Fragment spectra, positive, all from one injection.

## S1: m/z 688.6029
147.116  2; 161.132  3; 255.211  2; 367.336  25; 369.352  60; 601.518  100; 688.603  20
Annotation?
Tentative composition C47H78NO2+. Observed at 10.5 min.
Assigned peaks: m/z 367.336 C27H43+; m/z 369.352 C27H45+; m/z 688.603 C47H78NO2+ (precursor)

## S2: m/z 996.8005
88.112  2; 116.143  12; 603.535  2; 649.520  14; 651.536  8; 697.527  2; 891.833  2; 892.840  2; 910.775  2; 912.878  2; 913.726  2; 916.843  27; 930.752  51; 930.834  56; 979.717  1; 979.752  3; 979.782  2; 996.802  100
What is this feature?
Tentative composition C65H106NO6+. Observed at 10.3 min.
Assigned peaks: m/z 649.520 C43H69O4+; m/z 651.536 C43H71O4+; m/z 930.752 C60H100NO6+ (loss of C5H6); m/z 979.782 C65H103O6+ (loss of NH3); m/z 996.802 C65H106NO6+ (precursor)

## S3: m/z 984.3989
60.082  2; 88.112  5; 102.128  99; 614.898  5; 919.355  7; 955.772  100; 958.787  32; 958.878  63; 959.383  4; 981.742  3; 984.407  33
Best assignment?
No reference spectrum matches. Formula: undetermined. Fragments with one fitting formula: 102.128 C6H16N+, 88.112 C5H14N+. Observed at 10.5 min.

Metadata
Source: Mus musculus
Study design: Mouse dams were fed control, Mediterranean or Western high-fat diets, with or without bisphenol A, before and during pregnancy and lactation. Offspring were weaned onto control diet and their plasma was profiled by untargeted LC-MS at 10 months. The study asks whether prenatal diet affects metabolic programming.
Sample: treatment: maternal Western high-fat diet, no BPA; time: 10 months; material: plasma
Dataset: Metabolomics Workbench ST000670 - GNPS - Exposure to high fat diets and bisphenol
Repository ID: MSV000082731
